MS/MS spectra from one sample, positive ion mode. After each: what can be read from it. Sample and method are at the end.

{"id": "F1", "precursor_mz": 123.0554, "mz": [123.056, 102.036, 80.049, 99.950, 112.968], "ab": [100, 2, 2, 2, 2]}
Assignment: Tentative composition C6H7N2O+. RT 630 s.

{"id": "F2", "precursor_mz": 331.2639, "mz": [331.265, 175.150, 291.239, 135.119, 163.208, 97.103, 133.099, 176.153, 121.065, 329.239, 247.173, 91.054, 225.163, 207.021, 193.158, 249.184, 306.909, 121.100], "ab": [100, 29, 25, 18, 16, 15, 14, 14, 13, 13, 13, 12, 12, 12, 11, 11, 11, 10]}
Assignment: Composition C22H35O2+; not identified further. This scan alone may not settle the call. Much of the strong signal is not assigned to this ion. RT 634 s.

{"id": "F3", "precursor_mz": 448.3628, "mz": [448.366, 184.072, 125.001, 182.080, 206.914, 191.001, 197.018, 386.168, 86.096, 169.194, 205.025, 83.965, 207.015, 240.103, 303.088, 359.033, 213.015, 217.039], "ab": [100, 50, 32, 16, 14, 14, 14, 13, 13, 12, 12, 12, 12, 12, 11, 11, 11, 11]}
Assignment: No annotation. RT 635 s.

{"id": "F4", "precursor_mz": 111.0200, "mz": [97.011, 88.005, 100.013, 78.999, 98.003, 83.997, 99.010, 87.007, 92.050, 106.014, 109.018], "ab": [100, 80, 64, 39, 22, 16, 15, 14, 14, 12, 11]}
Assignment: No confident match or formula. RT 637 s.

{"id": "F5", "precursor_mz": 856.5823, "mz": [856.584, 184.073, 673.516, 797.514, 599.503, 146.981, 798.515, 674.516, 675.529, 283.019, 651.541, 600.519, 86.098, 854.553, 799.513, 601.523, 853.526, 600.488], "ab": [100, 49, 32, 27, 19, 18, 14, 13, 10, 9, 8, 7, 6, 6, 5, 4, 4, 4], "assignment": ["precursor", "", "", "", "", "C2H5NaO4P+", "C45H76NaO8P+•", "", "", "", "", "", "", "", "C44H75NNaO8P+•", "", "", ""]}
Assignment: Tentative composition C48H84NNaO8P+. Confidence 0.75. RT 639 s.

{"id": "F6", "precursor_mz": 708.5200, "mz": [184.073, 708.515, 125.002, 706.410, 221.140, 506.385, 413.254, 660.371, 666.263, 286.922, 401.289, 653.459, 304.982, 306.750, 258.191, 184.113, 255.160, 412.768], "ab": [100, 82, 5, 4, 3, 3, 3, 2, 2, 2, 2, 2, 2, 2, 2, 2, 2, 2], "assignment": ["C5H15NO4P+", "precursor", "", "", "", "", "", "", "", "", "", "", "", "", "", "", "", ""]}
Assignment: Tentative composition C37H75NO9P+. Confidence 0.58. RT 641 s.
Candidates for C37H75NO9P [M]+, with the chance of each: CCCCCCCCCCCCCCCC(=O)OCC(COP(=O)(O)OCC[N+](C)(C)C)OC(=O)CCCCCCCCCCCOC, p=0.21 | not listed, p=0.79

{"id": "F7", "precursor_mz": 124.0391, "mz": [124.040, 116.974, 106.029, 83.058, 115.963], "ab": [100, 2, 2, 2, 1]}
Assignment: C6H6NO2+; most likely C6H5NO2 as [M+H]+. No structure assigned. RT 646 s.

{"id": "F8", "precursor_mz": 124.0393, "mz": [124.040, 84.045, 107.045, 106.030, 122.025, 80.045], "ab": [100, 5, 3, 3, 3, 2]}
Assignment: C6H6NO2+; most likely C6H5NO2 as [M+H]+. No structure assigned. RT 648 s.

{"id": "F9", "precursor_mz": 124.0392, "mz": [124.039, 79.040, 112.950], "ab": [100, 2, 1], "assignment": ["precursor", "C5H5N+•", ""]}
Assignment: [M+H]+ of C6H5NO2; best candidate, uncertain: nicotinic acid, O=C(O)c1cccnc1. This scan alone may not settle the call. Confidence 0.51. RT 649 s.
Candidates for C6H5NO2 [M+H]+, with the chance of each: nicotinic acid, O=C(O)c1cccnc1, p=0.51 | Picolinic acid, O=C(O)c1ccccn1, p=0.12 | Isonicotinic acid, O=C(O)c1ccncc1, p=0.06 | not listed, p=0.31

{"id": "F10", "precursor_mz": 124.0390, "mz": [124.039, 96.044, 81.046], "ab": [100, 4, 4], "assignment": ["precursor", "C5H6NO+ (CO lost)", ""]}
Assignment: C6H6NO2+; most likely C6H5NO2 as [M+H]+. No structure assigned. This scan alone may not settle the call. Confidence 0.89. RT 652 s.
Candidates for C6H5NO2 [M+H]+, with the chance of each: Picolinic acid, O=C(O)c1ccccn1, p=0.30 | nicotinic acid, O=C(O)c1cccnc1, p=0.08 | Isonicotinic acid, O=C(O)c1ccncc1, p=0.04 | not listed, p=0.58

{"id": "F11", "precursor_mz": 132.1021, "mz": [86.096, 132.102, 111.021, 121.965, 92.010, 100.015, 87.100, 110.996, 86.071, 88.003, 120.024, 98.008, 115.965, 120.998, 101.010], "ab": [100, 98, 11, 9, 8, 8, 6, 5, 4, 4, 3, 3, 3, 3, 2], "assignment": ["C5H12N+ (CH2O2 lost)", "precursor", "", "", "", "", "", "", "", "", "", "", "", "", ""]}
Assignment: [M+H]+ of C6H13NO2; a weak lead is Leucine, CC(C)CC(N)C(=O)O or something close to it. This scan alone may not settle the call. Confidence 0.58. RT 658 s.
Candidates for C6H13NO2 [M+H]+, with the chance of each: Leucine, CC(C)CC(N)C(=O)O, p=0.58 | Isoleucine, CCC(C)C(N)C(=O)O, p=0.08 | not listed, p=0.34

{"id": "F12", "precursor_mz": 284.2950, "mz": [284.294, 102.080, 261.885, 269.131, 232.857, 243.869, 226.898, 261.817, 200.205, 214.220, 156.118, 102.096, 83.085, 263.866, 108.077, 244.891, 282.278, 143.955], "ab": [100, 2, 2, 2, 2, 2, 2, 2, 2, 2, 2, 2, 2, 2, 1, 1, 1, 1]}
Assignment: Tentative composition C18H38NO+. RT 659 s.

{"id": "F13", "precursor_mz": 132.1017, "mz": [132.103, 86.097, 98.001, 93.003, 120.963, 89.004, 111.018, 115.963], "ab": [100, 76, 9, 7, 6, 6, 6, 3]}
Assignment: Mass differences fit CH2O2 to 86.097. Formula candidates: C6H14NO2+ (37% of fragment height). RT 660 s.

{"id": "F14", "precursor_mz": 132.1016, "mz": [86.095, 132.102, 111.020, 120.025, 98.001, 98.998, 87.992, 100.014, 115.965, 112.018], "ab": [100, 80, 11, 10, 7, 5, 4, 4, 4, 3], "assignment": ["C5H12N+ (CH2O2 lost)", "precursor", "", "", "", "", "", "", "", ""]}
Assignment: C6H14NO2+; most likely C6H13NO2 as [M+H]+. No structure assigned. This scan alone may not settle the call. Confidence 0.93. RT 661 s.
Candidates for C6H13NO2 [M+H]+, with the chance of each: Leucine, CC(C)CC(N)C(=O)O, p=0.39 | Isoleucine, CCC(C)C(N)C(=O)O, p=0.11 | not listed, p=0.50

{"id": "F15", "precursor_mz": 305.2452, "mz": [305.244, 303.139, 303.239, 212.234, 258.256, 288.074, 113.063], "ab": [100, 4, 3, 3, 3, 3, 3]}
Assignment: Composition C18H34NaO2+; not identified further. This ion alone may not settle the call. RT 662 s.

{"id": "F16", "precursor_mz": 728.4837, "mz": [728.482, 545.417, 669.410, 546.422, 670.417, 146.982, 86.096, 184.074, 523.438, 385.136, 547.422, 671.432, 669.332, 524.438, 545.916, 672.413, 506.355, 573.897], "ab": [100, 52, 47, 20, 20, 11, 10, 10, 7, 6, 5, 4, 3, 2, 2, 2, 2, 2], "assignment": ["precursor", "", "C34H63NaO9P+ (C3H9N lost)", "", "", "C2H5NaO4P+", "C5H12N+", "C12H10NO+", "", "", "", "", "", "", "", "", "", ""]}
Assignment: Probably PC 29:1;O, C37H72NO9P, as [M+Na]+. Confidence 0.82. RT 662 s.

{"id": "F17", "precursor_mz": 365.2234, "mz": [365.222, 251.082, 252.088, 253.096, 350.197, 238.072, 223.086, 235.061, 254.100, 225.078, 208.075, 209.064, 206.058, 224.091, 196.077, 236.079, 201.081, 137.059], "ab": [100, 39, 17, 12, 9, 7, 6, 4, 3, 2, 2, 2, 1, 1, 1, 1, 1, 1], "assignment": ["precursor", "C15H11N2O2+ (C8H18 lost)", "C15H12N2O2+•", "C15H13N2O2+ (C8H16 lost)", "C22H26N2O2+•", "C14H10N2O2+•", "C14H11N2O+ (C9H18O lost)", "", "", "", "C14H10NO+ (C9H19NO lost)", "", "", "", "", "", "", ""]}
Assignment: [M+H]+ of C23H28N2O2; a weak lead is 1-(methylamino)-4-(octylamino)anthracene-9,10-dione, CCCCCCCCNc1ccc(NC)c2c1C(=O)c1ccccc1C2=O or something close to it. Confidence 0.52. RT 665 s.
Candidates for C23H28N2O2 [M+H]+, with the chance of each: 1-(methylamino)-4-(octylamino)anthracene-9,10-dione, CCCCCCCCNc1ccc(NC)c2c1C(=O)c1ccccc1C2=O, p=0.23 | 1-(2-ethylhexylamino)-4-(methylamino)anthracene-9,10-dione, CCCCC(CC)CNc1ccc(NC)c2c1C(=O)c1ccccc1C2=O, p=0.20 | not listed, p=0.57

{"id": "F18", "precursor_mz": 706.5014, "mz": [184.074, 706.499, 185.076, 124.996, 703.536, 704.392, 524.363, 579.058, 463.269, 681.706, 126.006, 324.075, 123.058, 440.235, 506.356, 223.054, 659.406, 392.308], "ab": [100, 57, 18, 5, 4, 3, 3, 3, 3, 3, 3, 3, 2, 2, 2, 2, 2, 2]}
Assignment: Tentatively the lipid PC 29:1;O (C37H72NO9P, [M+H]+). Confidence 0.58. RT 665 s.

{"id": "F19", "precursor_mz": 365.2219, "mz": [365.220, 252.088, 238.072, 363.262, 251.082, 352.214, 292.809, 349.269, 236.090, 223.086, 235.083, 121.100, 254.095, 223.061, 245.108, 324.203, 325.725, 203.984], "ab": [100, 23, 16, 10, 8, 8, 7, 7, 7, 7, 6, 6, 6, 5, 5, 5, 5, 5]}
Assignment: C23H29N2O2+; most likely C23H28N2O2 as [M+H]+. No structure assigned. RT 667 s.

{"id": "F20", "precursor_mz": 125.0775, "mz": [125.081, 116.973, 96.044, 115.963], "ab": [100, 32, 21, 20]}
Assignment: Likely inorganic or metal-containing ion. This scan alone may not settle the call. Confidence 0.60. RT 668 s.

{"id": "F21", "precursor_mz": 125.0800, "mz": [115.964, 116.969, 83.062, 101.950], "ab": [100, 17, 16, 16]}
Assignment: Likely inorganic or metal-containing ion. This scan alone may not settle the call. Confidence 0.56. RT 675 s.

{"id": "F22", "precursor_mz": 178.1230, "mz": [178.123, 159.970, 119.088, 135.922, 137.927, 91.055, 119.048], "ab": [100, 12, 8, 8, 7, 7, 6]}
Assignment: Tentative composition C11H16NO+. RT 676 s.

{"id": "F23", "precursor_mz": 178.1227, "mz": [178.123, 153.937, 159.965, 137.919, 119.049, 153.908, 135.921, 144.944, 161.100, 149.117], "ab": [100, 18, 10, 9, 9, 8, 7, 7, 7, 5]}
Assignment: Tentative composition C11H16NO+. RT 681 s.

{"id": "F24", "precursor_mz": 806.5714, "mz": [184.073, 806.565, 277.180, 803.526, 137.058, 125.000, 802.523, 185.076, 615.464, 625.513, 616.465, 804.539, 749.511, 86.093, 146.982, 662.504, 661.507, 623.500], "ab": [100, 22, 7, 7, 6, 5, 5, 4, 4, 3, 3, 2, 2, 2, 2, 2, 2, 2], "assignment": ["C5H15NO4P+", "precursor", "C17H25O3+", "", "C8H9O2+", "C2H6O4P+", "", "", "", "", "", "", "", "", "", "", "", ""]}
Assignment: Probably PC 38:6, C46H80NO8P, as [M+H]+. Confidence 0.71. RT 682 s.

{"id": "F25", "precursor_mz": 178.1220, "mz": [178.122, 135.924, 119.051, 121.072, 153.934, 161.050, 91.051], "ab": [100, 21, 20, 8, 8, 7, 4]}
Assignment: Composition C11H16NO+; not identified further. This scan alone may not settle the call. RT 682 s.

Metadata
Sample origin: Mus musculus
MS platform: maXis
Health: autism spectrum disorder model
Data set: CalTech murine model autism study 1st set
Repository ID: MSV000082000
